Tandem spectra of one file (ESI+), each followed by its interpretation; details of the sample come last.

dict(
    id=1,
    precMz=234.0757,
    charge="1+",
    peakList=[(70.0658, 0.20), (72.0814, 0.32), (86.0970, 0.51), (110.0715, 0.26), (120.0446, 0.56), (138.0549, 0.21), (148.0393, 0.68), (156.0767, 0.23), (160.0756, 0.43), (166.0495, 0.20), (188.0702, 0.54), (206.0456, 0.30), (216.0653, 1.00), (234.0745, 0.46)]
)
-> Tentative composition C12H12NO4+. The call may need more than this one scan. tR 6.6 min.
Annotated peaks: m/z 70.0658 C4H8N+ (C8H4O4 lost); m/z 120.0446 C7H6NO+ (C5H6O3 lost); m/z 138.0549 C7H8NO2+ (C5H4O2 lost); m/z 148.0393 C8H6NO2+ (C4H6O2 lost); m/z 160.0756 C10H10NO+ (C2H2O3 lost); m/z 166.0495 C8H8NO3+ (C4H4O lost); m/z 188.0702 C11H10NO2+ (CH2O2 lost); m/z 206.0456 C10H8NO4+ (C2H4 lost); m/z 216.0653 C12H10NO3+ (H2O lost); m/z 234.0745 C12H12NO4+ (precursor)

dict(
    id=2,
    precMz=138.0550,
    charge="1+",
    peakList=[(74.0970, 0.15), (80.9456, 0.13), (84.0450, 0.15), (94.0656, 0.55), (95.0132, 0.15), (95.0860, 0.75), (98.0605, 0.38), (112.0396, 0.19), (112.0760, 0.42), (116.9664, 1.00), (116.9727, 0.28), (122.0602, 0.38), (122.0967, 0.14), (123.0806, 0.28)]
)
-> Tentative composition C7H8NO2+. Some main peaks are unassigned, so the spectrum may be mixed. tR 6.6 min.

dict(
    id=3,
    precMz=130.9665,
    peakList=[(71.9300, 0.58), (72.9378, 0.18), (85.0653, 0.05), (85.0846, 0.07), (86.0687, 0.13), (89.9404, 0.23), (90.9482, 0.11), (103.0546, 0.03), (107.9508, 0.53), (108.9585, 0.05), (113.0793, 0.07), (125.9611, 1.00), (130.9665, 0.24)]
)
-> Reads as inorganic or metal-containing ion. tR 6.6 min.

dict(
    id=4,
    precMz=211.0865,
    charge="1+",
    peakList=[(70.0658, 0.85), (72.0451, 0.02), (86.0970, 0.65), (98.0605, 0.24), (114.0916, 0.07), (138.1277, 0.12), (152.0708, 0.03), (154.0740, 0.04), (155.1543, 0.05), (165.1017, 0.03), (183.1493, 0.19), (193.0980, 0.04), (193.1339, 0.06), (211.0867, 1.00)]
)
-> Tentative composition C13H11N2O+. The call may need more than this one scan. tR 6.7 min.

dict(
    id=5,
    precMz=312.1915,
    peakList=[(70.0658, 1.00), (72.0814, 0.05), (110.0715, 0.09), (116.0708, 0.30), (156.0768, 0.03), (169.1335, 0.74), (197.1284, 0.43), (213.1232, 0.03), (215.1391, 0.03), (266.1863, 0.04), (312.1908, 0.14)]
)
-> [M+H]+ of C15H25N3O4; a weak lead is Pro-Val-Pro, CC(C)C(NC(=O)C1CCCN1)C(=O)N1CCCC1C(=O)O or something close to it. tR 6.7 min.
Annotated peaks: m/z 70.0658 C4H8N+; m/z 72.0814 C4H10N+; m/z 110.0715 C5H8N3+; m/z 116.0708 C5H10NO2+ (C10H16N2O2 lost); m/z 169.1335 C9H17N2O+ (C6H9NO3 lost); m/z 197.1284 C10H17N2O2+ (C5H9NO2 lost); m/z 266.1863 C14H24N3O2+ (CH2O2 lost); m/z 312.1908 C15H26N3O4+ (precursor)
Candidates for C15H25N3O4 [M+H]+, with the chance of each: Pro-Val-Pro, CC(C)C(NC(=O)C1CCCN1)C(=O)N1CCCC1C(=O)O, p=0.63; Val-pro-pro, CC(C)C(N)C(=O)N1CCCC1C(=O)N1CCCC1C(=O)O, p=0.06; none of these, p=0.31

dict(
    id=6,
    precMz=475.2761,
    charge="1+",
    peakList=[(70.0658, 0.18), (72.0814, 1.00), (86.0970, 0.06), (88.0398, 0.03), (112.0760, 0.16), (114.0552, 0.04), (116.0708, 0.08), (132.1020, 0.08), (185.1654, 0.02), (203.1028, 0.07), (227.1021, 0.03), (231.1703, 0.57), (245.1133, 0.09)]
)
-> Tentative composition C21H39N4O8+. tR 6.7 min.
Annotated peaks: m/z 70.0658 C4H8N+; m/z 72.0814 C4H10N+; m/z 86.0970 C5H12N+; m/z 112.0760 C6H10NO+; m/z 114.0552 C5H8NO2+; m/z 116.0708 C5H10NO2+; m/z 132.1020 C6H14NO2+; m/z 203.1028 C8H15N2O4+; m/z 231.1703 C11H23N2O3+; m/z 245.1133 C10H17N2O5+

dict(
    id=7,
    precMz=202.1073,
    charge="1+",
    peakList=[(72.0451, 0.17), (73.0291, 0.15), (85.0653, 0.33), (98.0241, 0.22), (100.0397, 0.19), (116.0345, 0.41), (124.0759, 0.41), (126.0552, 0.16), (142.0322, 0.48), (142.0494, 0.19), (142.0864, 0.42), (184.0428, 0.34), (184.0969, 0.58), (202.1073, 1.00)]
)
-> Likely pantothenic acid, CC(C)(CO)C(O)C(=O)NCCC(=O)O (C9H17NO5, [M+H-H2O]+). tR 6.8 min.
Annotated peaks: m/z 72.0451 C3H6NO+ (C6H10O3 lost); m/z 73.0291 C3H5O2+ (C6H11NO2 lost); m/z 85.0653 C5H9O+ (C4H7NO3 lost); m/z 98.0241 C4H4NO2+ (C5H12O2 lost); m/z 100.0397 C4H6NO2+ (C5H10O2 lost); m/z 116.0345 C4H6NO3+ (piece *C(=O)NCCC(=O)O); m/z 124.0759 C7H10NO+ (C2H6O3 lost); m/z 126.0552 C6H8NO2+ (C3H8O2 lost); m/z 142.0494 C6H8NO3+ (C3H8O lost); m/z 142.0864 C7H12NO2+ (C2H4O2 lost); m/z 184.0969 C9H14NO3+ (H2O lost); m/z 202.1073 C9H16NO4+ (precursor)
Candidates for C9H17NO5 [M+H-H2O]+, with the chance of each: pantothenic acid, CC(C)(CO)C(O)C(=O)NCCC(=O)O, p=0.85; none of these, p=0.15

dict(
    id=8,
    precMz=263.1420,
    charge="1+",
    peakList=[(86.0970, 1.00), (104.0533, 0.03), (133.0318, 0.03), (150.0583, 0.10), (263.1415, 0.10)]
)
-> Likely formula C11H22N2O3S ([M+H]+, ion C11H23N2O3S+). Class: Carboxylic acids and derivatives. tR 6.8 min.
Annotated peaks: m/z 86.0970 C5H12N+ (C6H11NO3S lost); m/z 150.0583 C5H12NO2S+ (C6H11NO lost); m/z 263.1415 C11H23N2O3S+ (precursor)
Candidates for C11H22N2O3S [M+H]+, with the chance of each: Leu-met, CSCCC(NC(=O)C(N)CC(C)C)C(=O)O, p=0.17; H-Ile-Met-OH, CCC(C)C(N)C(=O)NC(CCSC)C(=O)O, p=0.07; none of these, p=0.76

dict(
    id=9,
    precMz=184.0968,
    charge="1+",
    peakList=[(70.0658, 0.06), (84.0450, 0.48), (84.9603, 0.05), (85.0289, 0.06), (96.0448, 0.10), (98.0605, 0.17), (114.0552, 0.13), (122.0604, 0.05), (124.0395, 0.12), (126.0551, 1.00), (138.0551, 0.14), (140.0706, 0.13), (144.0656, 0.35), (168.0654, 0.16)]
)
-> Tentative composition C9H14NO3+. tR 6.8 min.
Annotated peaks: m/z 70.0658 C4H8N+ (C5H6O3 lost); m/z 84.0450 C4H6NO+ (C5H8O2 lost); m/z 85.0289 C4H5O2+ (C5H9NO lost); m/z 96.0448 C5H6NO+ (C4H8O2 lost); m/z 98.0605 C5H8NO+ (C4H6O2 lost); m/z 114.0552 C5H8NO2+ (C4H6O lost); m/z 122.0604 C7H8NO+ (C2H6O2 lost); m/z 124.0395 C6H6NO2+ (C3H8O lost); m/z 126.0551 C6H8NO2+ (C3H6O lost); m/z 138.0551 C7H8NO2+ (C2H6O lost); m/z 140.0706 C7H10NO2+ (C2H4O lost); m/z 144.0656 C6H10NO3+ (C3H4 lost); m/z 168.0654 C8H10NO3+ (CH4 lost)

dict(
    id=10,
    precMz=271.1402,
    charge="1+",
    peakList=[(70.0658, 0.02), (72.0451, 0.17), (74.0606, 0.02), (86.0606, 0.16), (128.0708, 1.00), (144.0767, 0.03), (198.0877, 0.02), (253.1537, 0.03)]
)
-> Tentative composition C11H19N4O4+. tR 6.8 min.
Annotated peaks: m/z 72.0451 C3H6NO+ (C8H13N3O3 lost); m/z 86.0606 C4H8NO+ (C7H11N3O3 lost); m/z 128.0708 C6H10NO2+ (C5H9N3O2 lost)

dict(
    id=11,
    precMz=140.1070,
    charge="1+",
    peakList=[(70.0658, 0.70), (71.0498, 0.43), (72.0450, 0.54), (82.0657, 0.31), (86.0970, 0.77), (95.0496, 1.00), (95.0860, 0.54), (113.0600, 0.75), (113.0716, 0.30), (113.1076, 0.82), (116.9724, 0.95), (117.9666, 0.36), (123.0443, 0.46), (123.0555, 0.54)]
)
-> Likely formula C8H13NO ([M+H]+, ion C8H14NO+). Some main peaks are unassigned, so the spectrum may be mixed. tR 6.8 min.

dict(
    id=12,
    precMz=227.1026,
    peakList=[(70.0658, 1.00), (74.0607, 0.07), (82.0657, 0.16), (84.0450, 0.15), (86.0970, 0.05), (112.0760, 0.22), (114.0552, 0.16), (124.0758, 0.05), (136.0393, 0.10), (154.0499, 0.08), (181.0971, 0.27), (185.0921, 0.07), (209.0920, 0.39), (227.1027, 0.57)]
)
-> Likely formula C10H14N2O4 ([M+H]+, ion C10H15N2O4+). tR 6.8 min.
Annotated peaks: m/z 70.0658 C4H8N+ (C6H7NO4 lost); m/z 74.0607 C3H8NO+ (C7H7NO3 lost); m/z 82.0657 C5H8N+ (C5H7NO4 lost); m/z 84.0450 C4H6NO+ (C6H9NO3 lost); m/z 86.0970 C5H12N+ (C5H3NO4 lost); m/z 112.0760 C6H10NO+ (C4H5NO3 lost); m/z 114.0552 C5H8NO2+ (C5H7NO2 lost); m/z 124.0758 C7H10NO+ (C3H5NO3 lost); m/z 136.0393 C7H6NO2+ (C3H9NO2 lost); m/z 154.0499 C7H8NO3+ (C3H7NO lost); m/z 181.0971 C9H13N2O2+ (CH2O2 lost); m/z 185.0921 C8H13N2O3+ (C2H2O lost); m/z 209.0920 C10H13N2O3+ (H2O lost); m/z 227.1027 C10H15N2O4+ (precursor)

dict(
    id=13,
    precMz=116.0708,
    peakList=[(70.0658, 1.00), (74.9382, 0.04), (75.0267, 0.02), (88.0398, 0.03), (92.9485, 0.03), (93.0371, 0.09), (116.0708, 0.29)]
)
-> Likely Proline, O=C(O)C1CCCN1 or a close isomer (C5H9NO2, [M+H]+). tR 6.8 min.
Annotated peaks: m/z 70.0658 C4H8N+ (CH2O2 lost); m/z 116.0708 C5H10NO2+ (precursor)
Candidates for C5H9NO2 [M+H]+, with the chance of each: Proline, O=C(O)C1CCCN1, p=0.48; none of these, p=0.52

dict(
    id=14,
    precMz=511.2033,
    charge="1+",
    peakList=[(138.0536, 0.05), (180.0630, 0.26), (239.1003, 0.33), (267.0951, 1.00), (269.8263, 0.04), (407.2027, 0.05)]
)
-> Tentative composition C20H32N4NaO10+. tR 6.8 min.
Annotated peaks: m/z 180.0630 C7H11NNaO3+; m/z 239.1003 C9H16N2NaO4+; m/z 267.0951 C10H16N2NaO5+; m/z 407.2027 C17H31N2O9+ (C3HN2NaO lost)

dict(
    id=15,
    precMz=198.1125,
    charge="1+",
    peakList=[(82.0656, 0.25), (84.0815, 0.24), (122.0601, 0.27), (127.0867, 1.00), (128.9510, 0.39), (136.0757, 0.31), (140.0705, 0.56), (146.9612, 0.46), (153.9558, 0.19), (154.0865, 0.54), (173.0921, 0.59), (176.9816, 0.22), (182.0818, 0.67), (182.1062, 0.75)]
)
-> Tentative composition C10H16NO3+. tR 6.9 min.
Annotated peaks: m/z 82.0656 C5H8N+ (C5H8O3 lost); m/z 84.0815 C5H10N+ (C5H6O3 lost); m/z 122.0601 C7H8NO+ (C3H8O2 lost); m/z 136.0757 C8H10NO+ (C2H6O2 lost); m/z 140.0705 C7H10NO2+ (C3H6O lost); m/z 154.0865 C8H12NO2+ (C2H4O lost); m/z 182.0818 C9H12NO3+ (CH4 lost)

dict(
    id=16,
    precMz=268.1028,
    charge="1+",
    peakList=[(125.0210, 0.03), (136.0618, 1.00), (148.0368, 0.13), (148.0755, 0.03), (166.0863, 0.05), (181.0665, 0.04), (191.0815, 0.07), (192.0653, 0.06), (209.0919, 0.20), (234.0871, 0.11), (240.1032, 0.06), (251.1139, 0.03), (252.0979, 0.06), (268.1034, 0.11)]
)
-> Mass differences fit C5H8O4 to 136.0618. Small ions: 136.0618 C5H6N5+. No formula scored well. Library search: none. tR 6.9 min.

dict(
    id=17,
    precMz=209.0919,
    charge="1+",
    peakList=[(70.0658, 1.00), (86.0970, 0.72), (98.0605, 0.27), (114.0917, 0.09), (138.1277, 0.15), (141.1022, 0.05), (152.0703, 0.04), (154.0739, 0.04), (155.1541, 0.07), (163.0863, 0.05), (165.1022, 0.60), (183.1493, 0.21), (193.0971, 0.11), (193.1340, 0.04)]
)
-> Tentative composition C10H13N2O3+. tR 6.9 min.
Annotated peaks: m/z 70.0658 C4H8N+ (C6H5NO3 lost); m/z 98.0605 C5H8NO+ (C5H5NO2 lost); m/z 152.0703 C8H10NO2+ (C2H3NO lost); m/z 163.0863 C9H11N2O+ (CH2O2 lost); m/z 165.1022 C9H13N2O+ (CO2 lost)

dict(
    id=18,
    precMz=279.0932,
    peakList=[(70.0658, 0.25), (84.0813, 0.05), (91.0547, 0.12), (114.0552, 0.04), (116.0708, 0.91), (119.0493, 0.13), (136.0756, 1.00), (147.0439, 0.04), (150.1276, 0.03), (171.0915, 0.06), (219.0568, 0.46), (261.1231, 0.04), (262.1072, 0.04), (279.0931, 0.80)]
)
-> Small ions: 136.0756 C8H10NO+. Formula candidates: C14H13F2N2O2+ (score 0.17, explains 82%). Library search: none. tR 6.9 min.

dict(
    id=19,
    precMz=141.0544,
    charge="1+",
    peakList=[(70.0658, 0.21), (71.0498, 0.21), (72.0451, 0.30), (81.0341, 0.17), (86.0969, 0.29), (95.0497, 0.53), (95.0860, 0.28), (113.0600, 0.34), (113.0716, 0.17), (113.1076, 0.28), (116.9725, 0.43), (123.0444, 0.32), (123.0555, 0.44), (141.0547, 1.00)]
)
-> Mass differences fit H2O to 123.0444, CO to 113.0600, CH2O2 to 95.0497, C2H4O2 to 81.0341. Small ions: 123.0444 C7H7O2+, 113.0600 C6H9O2+, 95.0497 C6H7O+, 81.0341 C5H5O+. No formula scored well. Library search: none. tR 6.9 min.

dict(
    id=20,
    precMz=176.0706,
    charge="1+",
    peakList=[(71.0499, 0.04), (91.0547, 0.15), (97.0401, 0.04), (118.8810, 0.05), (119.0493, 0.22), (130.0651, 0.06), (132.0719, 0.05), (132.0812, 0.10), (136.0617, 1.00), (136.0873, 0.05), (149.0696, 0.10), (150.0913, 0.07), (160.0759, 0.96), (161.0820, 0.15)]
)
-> Composition C10H10NO2+; not identified further. tR 6.9 min.

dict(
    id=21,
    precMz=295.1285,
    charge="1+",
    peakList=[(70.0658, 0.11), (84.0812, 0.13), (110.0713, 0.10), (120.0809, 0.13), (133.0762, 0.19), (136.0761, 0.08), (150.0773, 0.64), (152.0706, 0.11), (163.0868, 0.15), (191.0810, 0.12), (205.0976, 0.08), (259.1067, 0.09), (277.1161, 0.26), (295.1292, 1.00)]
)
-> Tentative composition C14H19N2O5+. The call may need more than this one scan. tR 6.9 min.
Annotated peaks: m/z 70.0658 C4H8N+; m/z 84.0812 C5H10N+; m/z 120.0809 C8H10N+ (C6H9NO5 lost); m/z 133.0762 C8H9N2+ (C6H10O5 lost); m/z 136.0761 C8H10NO+ (C6H9NO4 lost); m/z 152.0706 C8H10NO2+ (C6H9NO3 lost); m/z 163.0868 C9H11N2O+ (C5H8O4 lost); m/z 191.0810 C10H11N2O2+ (C4H8O3 lost); m/z 205.0976 C11H13N2O2+ (C3H6O3 lost); m/z 295.1292 C14H19N2O5+ (precursor)
Candidates for C14H18N2O5 [M+H]+, with the chance of each: NC(=O)CCC(NC(Cc1ccccc1)C(=O)O)C(=O)O, p=0.15; Glutamylphenylalanine, NC(CCC(=O)NC(Cc1ccccc1)C(=O)O)C(=O)O, p=0.03; none of these, p=0.82

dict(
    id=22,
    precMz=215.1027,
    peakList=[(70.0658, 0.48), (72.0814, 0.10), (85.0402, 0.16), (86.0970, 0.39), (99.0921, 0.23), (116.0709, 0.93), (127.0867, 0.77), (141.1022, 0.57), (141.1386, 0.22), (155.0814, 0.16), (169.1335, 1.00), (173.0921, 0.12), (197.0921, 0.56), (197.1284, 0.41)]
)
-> Likely formula C9H14N2O4 ([M+H]+, ion C9H15N2O4+). tR 6.9 min.
Annotated peaks: m/z 70.0658 C4H8N+ (C5H7NO4 lost); m/z 72.0814 C4H10N+ (C5H5NO4 lost); m/z 85.0402 C3H5N2O+ (C6H10O3 lost); m/z 86.0970 C5H12N+ (C4H3NO4 lost); m/z 99.0921 C5H11N2+ (C4H4O4 lost); m/z 116.0709 C5H10NO2+ (C4H5NO2 lost); m/z 127.0867 C6H11N2O+ (C3H4O3 lost); m/z 141.1022 C7H13N2O+ (C2H2O3 lost); m/z 155.0814 C7H11N2O2+ (C2H4O2 lost); m/z 173.0921 C7H13N2O3+ (C2H2O lost); m/z 197.0921 C9H13N2O3+ (H2O lost)

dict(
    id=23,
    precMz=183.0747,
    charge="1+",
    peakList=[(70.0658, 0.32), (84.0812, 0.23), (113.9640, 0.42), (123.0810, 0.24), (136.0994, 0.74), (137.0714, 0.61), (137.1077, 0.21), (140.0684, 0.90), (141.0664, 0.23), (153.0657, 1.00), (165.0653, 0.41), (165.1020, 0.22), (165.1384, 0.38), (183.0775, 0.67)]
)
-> Mass differences fit H2O to 165.0653, HNCO to 140.0684. Small ions: 153.0657 C7H9N2O2+, 141.0664 C6H9N2O2+, 84.0812 C5H10N+. No formula scored well. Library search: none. tR 6.9 min.

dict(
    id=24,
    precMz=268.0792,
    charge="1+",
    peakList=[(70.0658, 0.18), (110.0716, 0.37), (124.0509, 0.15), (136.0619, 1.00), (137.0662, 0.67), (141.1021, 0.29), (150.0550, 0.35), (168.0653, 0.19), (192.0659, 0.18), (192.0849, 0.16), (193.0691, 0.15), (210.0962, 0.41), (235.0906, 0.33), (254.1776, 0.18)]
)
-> Small ions: 168.0653 C8H10NO3+, 136.0619 C5H6N5+, 124.0509 C5H6N3O+, 110.0716 C5H8N3+. No formula scored well. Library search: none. tR 7.0 min.

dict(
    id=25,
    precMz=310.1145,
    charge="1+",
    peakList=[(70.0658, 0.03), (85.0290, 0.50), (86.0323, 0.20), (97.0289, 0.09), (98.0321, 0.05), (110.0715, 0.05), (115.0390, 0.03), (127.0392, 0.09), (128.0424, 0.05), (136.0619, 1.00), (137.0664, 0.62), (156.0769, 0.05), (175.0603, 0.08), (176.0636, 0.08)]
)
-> [M+H]+ of C12H15N5O5; a weak lead is CC(=O)OC1C(CO)OC(n2cnc3c(N)ncnc32)C1O or something close to it. Class: Purine nucleosides. tR 7.0 min.
Annotated peaks: m/z 85.0290 C4H5O2+; m/z 97.0289 C5H5O2+; m/z 110.0715 C5H8N3+; m/z 127.0392 C6H7O3+ (C6H9N5O2 lost); m/z 136.0619 C5H6N5+ (C7H10O5 lost); m/z 156.0769 C6H10N3O2+ (C6H6N2O3 lost); m/z 175.0603 C7H11O5+ (C5H5N5 lost)
Candidates for C12H15N5O5 [M+H]+, with the chance of each: CC(=O)OC1C(O)C(CO)OC1n1cnc2c(N)ncnc21, p=0.17; CC(=O)OC1C(CO)OC(n2cnc3c(N)ncnc32)C1O, p=0.14; none of these, p=0.69

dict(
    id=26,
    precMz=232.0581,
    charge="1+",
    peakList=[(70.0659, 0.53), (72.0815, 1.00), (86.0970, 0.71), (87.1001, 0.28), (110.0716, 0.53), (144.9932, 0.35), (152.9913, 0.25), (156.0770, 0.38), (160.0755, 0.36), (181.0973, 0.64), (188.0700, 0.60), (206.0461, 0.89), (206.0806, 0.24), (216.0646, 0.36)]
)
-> Composition C10H11NNaO4+; not identified further. This ion alone may not settle the call. tR 7.0 min.

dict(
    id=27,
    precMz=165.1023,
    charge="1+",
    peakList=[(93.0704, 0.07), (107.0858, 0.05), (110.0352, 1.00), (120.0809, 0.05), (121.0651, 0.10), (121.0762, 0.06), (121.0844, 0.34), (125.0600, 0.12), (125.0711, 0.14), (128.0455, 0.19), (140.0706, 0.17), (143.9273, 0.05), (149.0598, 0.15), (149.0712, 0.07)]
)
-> Tentative composition C9H13N2O+. This ion alone may not settle the call. Some main peaks are unassigned, so the spectrum may be mixed. tR 7.0 min.

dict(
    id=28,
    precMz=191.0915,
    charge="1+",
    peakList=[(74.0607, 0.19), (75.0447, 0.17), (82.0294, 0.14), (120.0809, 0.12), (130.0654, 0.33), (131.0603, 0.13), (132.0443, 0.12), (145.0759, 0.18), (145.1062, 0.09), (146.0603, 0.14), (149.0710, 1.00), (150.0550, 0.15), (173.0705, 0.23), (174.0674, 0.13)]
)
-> Small ions: 145.0759 C9H9N2+, 131.0603 C8H7N2+, 120.0809 C8H10N+. No formula scored well. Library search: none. tR 7.0 min.

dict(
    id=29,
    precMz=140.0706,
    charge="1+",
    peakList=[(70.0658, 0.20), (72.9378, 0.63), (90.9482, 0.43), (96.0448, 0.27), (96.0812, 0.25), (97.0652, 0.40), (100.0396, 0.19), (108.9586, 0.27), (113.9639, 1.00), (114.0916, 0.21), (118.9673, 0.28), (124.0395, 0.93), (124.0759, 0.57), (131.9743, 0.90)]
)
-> Tentative composition C7H10NO2+. tR 7.1 min.

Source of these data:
Instrument: Q Exactive
Sample: run type: medium control; medium: modified maltose-yeast extract-malt extract agar
Study: Metabolomics of plant pathogen Streptomyces sp. 11-1-2
